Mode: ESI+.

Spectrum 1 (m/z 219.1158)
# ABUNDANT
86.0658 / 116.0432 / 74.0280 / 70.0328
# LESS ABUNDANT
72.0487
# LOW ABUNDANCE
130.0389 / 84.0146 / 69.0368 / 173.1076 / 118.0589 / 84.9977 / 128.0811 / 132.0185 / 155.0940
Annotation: No confident match or formula. Retention time: 0.4 min.

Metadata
Species named by the depositors: Several mushrooms species
Acquired on: impact HD
Run details: material: mushroom fruiting body tissue; setting: wild collected, mushroom festival, rural; extract: methanol
Data set: Mount Pisgah Mushrooms 2019 Samples
Tags: Mushrooms, Mount Pisgah
